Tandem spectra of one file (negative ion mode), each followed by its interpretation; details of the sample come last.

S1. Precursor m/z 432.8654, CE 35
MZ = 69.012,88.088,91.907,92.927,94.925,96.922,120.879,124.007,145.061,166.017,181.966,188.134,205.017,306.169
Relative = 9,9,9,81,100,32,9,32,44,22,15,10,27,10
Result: Unassigned. RT = 1.0 min

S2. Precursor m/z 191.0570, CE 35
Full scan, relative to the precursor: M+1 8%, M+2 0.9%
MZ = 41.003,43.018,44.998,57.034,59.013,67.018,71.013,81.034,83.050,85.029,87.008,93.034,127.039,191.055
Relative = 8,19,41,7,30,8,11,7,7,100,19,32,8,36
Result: [M-H]- of C7H12O6; probably Quinic acid, O=C(O)C1(O)CC(O)C(O)C(O)C1 or a near isomer. Class: Organooxygen compounds. RT = 1.2 min.
Candidates for C7H12O6 [M-H]-, with the chance of each: Quinic acid, O=C(O)C1(O)CC(O)C(O)C(O)C1 (38%); 1,2,4,5-tetrahydroxycyclohexane-1-carboxylic acid, O=C(O)C1(O)CC(O)C(O)CC1O (3%); not listed (59%)
Peak assignments: 41.003 C2HO- (loss of C5H10O5); 43.018 C2H3O- (loss of C5H8O5); 44.998 CHO2- (loss of C6H10O4); 57.034 C3H5O- (loss of C4H6O5); 59.013 C2H3O2- (loss of C5H8O4); 67.018 C4H3O- (loss of C3H8O5); 71.013 C3H3O2- (loss of C4H8O4); 81.034 C5H5O- (loss of C2H6O5); 83.050 C5H7O- (loss of C2H4O5); 85.029 C4H5O2- (loss of C3H6O4); 87.008 C3H3O3- (loss of C4H8O3); 93.034 C6H5O- (loss of CH6O5); 127.039 C6H7O3- (loss of CH2O2 + H2O); 191.055 C7H11O6- precursor

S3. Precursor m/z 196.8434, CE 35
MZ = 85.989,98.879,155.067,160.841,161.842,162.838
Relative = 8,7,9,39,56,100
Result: Reads as inorganic or metal-containing ion. RT = 1.2 min

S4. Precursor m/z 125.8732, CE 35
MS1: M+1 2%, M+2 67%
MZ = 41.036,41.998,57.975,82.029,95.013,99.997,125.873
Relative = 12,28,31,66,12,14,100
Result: Not annotated. RT = 1.4 min

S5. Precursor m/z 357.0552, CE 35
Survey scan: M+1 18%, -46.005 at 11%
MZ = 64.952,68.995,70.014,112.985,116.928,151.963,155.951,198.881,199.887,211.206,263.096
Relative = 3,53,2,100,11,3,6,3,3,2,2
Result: Reads as inorganic or metal-containing ion. RT = 1.7 min

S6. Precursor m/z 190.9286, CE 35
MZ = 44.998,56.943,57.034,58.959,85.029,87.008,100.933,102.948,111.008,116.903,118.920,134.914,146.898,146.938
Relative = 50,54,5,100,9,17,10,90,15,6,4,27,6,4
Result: Reads as inorganic or metal-containing ion. The spectrum may be mixed. RT = 3.0 min

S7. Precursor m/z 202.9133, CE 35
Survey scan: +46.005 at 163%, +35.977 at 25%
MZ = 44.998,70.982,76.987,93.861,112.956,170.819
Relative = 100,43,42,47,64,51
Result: Reads as inorganic or metal-containing ion. RT = 3.2 min

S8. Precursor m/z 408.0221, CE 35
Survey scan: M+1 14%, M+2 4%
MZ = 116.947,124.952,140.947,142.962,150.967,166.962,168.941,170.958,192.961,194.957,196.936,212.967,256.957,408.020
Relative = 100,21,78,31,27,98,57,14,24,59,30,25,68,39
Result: Reads as inorganic or metal-containing ion. RT = 3.6 min

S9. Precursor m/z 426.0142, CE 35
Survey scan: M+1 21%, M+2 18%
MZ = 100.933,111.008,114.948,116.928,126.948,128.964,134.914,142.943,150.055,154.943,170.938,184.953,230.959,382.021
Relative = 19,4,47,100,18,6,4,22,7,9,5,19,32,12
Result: Reads as inorganic or metal-containing ion. RT = 3.7 min

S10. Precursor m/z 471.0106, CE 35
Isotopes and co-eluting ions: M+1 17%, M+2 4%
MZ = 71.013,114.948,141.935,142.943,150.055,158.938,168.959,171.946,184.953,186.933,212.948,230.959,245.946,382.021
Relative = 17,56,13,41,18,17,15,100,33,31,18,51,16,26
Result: Reads as inorganic or metal-containing ion. RT = 3.7 min

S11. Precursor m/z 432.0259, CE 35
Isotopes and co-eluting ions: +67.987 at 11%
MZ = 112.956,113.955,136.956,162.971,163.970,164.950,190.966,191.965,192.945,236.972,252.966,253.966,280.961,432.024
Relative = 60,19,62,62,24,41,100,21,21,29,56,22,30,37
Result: Reads as inorganic or metal-containing ion. RT = 3.7 min

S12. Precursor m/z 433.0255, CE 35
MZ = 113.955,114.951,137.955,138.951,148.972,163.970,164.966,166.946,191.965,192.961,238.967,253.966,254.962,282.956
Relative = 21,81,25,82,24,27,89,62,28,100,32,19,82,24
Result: Reads as inorganic or metal-containing ion. RT = 3.7 min

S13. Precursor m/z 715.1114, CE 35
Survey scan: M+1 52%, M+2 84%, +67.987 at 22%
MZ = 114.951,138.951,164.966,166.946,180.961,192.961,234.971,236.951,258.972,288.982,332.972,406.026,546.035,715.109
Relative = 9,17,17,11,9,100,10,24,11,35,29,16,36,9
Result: Unknown. RT = 3.7 min

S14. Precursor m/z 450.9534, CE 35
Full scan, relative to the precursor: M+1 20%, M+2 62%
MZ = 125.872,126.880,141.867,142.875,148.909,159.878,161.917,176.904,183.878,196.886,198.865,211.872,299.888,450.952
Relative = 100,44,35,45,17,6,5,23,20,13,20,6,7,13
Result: Reads as inorganic or metal-containing ion. RT = 3.7 min

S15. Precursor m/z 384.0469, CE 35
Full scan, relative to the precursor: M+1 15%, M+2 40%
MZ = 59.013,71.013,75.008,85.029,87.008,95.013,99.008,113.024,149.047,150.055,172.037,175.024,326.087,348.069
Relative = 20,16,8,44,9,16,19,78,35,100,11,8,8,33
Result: Mass differences fit HCl to 348.069. RT = 3.7 min

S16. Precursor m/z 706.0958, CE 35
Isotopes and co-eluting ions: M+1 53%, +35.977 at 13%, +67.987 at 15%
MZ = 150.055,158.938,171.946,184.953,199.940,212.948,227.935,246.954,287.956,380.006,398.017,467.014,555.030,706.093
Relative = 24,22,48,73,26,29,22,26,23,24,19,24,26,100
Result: Unknown. RT = 3.7 min

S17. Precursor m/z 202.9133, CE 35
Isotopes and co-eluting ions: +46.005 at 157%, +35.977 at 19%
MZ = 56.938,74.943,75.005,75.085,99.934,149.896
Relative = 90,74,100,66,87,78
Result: Reads as inorganic or metal-containing ion. RT = 4.3 min

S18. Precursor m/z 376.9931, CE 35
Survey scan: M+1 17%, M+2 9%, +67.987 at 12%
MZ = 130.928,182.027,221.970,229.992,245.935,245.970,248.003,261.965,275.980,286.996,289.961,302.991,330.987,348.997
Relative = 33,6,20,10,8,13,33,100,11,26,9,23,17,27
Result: Mass differences fit CO to 348.997, CH2O2 to 330.987, C2H2O3 to 302.991. RT = 4.9 min

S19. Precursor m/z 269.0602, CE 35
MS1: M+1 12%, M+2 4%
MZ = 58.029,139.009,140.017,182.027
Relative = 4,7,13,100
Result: Likely 3-(Cystein-S-yl)paracetamol, CC(=O)Nc1ccc(O)c(SCC(N)C(=O)O)c1 (C11H14N2O4S, [M-H]-). Class: Carboxylic acids and derivatives. RT = 5.0 min.
Candidates for C11H14N2O4S [M-H]-, with the chance of each: 3-(Cystein-S-yl)paracetamol, CC(=O)Nc1ccc(O)c(SCC(N)C(=O)O)c1 (72%); CC(=O)Nc1ccc(O)cc1SCC(N)C(=O)O (6%); not listed (22%)
Peak assignments: 140.017 C6H6NOS- (loss of C5H7NO3); 182.027 C8H8NO2S- (*Sc1cc(NC(C)=O)ccc1O)

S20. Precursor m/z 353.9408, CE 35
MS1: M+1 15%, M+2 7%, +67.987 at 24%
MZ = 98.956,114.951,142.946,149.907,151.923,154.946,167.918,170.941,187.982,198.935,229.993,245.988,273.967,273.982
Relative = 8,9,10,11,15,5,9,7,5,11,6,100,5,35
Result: Reads as inorganic or metal-containing ion. RT = 5.0 min

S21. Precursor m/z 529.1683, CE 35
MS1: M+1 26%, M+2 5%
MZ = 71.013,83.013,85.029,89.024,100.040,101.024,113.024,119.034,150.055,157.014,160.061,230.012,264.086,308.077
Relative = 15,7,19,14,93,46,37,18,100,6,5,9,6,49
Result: Candidate ion formulas, none certain: C22H29N2O13- (score 0.44, explains 94%). RT = 5.5 min

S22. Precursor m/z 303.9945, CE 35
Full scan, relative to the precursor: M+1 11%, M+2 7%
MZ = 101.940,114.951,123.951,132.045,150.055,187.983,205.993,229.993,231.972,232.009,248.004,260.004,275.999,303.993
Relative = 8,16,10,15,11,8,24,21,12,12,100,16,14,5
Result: Candidate ion formulas, none certain: C9H6NO11- (score 0.88, explains 70%). If right, neutral C9H7NO11, [M-H]-. Assuming C9H6NO11-: main product ions: 275.999 C8H6NO10-, 260.004 C8H6NO9-, 248.004 C7H6NO9-, 232.009 C7H6NO8-, 229.993 C7H4NO8-, 205.993 C5H4NO8-. Mass differences fit CO to 275.999, CO2 to 260.004, C2H2O3 to 229.993. RT = 5.5 min

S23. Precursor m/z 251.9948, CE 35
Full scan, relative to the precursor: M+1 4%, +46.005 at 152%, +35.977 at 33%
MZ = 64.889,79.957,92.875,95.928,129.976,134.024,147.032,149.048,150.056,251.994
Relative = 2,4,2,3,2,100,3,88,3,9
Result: Likely Paracetamol sulfate, CC(=O)Nc1ccc(OS(=O)(=O)O)cc1 (C8H9NO5S, [M+Na-2H]-). This ion alone may not settle the call. RT = 5.5 min.
Peak assignments: 134.024 C7H4NO2- (loss of CH3NaO3S); 149.048 C8H7NO2-•; 251.994 C8H7NNaO5S- precursor

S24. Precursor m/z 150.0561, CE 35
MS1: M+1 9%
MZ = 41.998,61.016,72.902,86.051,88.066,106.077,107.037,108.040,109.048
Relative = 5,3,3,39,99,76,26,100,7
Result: The ion is C8H8NO2-. This scan alone may not settle the call. Much of the strong signal is not assigned to this ion. RT = 5.5 min

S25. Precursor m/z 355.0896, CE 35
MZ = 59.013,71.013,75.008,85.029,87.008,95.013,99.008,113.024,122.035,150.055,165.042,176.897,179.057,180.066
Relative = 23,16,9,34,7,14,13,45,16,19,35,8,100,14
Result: Best ion formula, uncertain: C13H15N4O8-. RT = 5.5 min.
Peak assignments: 59.013 C2H3O2-; 71.013 C3H3O2-; 75.008 C2H3O3-; 85.029 C4H5O2-; 87.008 C3H3O3-; 95.013 C5H3O2-; 99.008 C4H3O3-; 113.024 C5H5O3-; 122.035 C5H4N3O-; 150.055 C8H8NO2-; 165.042 C8H7NO3-•; 179.057 C7H7N4O2- (loss of C6H8O6); 180.066 C9H10NO3- (loss of C4H5N3O5)

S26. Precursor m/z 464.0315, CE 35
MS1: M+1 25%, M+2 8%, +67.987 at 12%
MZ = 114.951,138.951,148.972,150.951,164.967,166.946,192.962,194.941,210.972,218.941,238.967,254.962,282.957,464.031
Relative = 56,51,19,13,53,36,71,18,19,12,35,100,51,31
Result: Reads as inorganic or metal-containing ion. RT = 5.6 min

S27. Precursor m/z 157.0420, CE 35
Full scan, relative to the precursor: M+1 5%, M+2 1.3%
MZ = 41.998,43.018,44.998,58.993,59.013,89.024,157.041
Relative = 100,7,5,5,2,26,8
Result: Unassigned. RT = 5.6 min

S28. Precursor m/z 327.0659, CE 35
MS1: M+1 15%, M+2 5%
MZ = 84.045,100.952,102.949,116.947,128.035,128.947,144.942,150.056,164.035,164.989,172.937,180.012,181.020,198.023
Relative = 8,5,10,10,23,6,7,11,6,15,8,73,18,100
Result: Candidate ion formulas, none certain: C13H13ClFN4O3- (score 0.12, explains 59%). Mass differences fit C5H7NO3 to 198.023. RT = 5.6 min

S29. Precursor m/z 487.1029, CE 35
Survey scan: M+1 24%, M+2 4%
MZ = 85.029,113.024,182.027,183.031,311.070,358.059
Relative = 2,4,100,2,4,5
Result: Ion C19H23N2O11S-, likely [M-H]- of C19H24N2O11S; structure open. RT = 5.7 min.
Peak assignments: 113.024 C5H5O3-; 182.027 C8H8NO2S-; 311.070 C13H15N2O5S- (loss of C6H8O6); 358.059 C14H16NO8S- (loss of C5H7NO3)

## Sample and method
Organism or sample type: Homo sapiens
Instrument: Thermo Orbitrap Fusion Lumos Tribrid
Method: reversed-phase negative
Treatment: CD19 CAR T cell therapy
Time: day 28 after CAR T infusion
Material: bone marrow serum
Clinical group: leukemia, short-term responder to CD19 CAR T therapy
Sample: outcome: Short term responders
Data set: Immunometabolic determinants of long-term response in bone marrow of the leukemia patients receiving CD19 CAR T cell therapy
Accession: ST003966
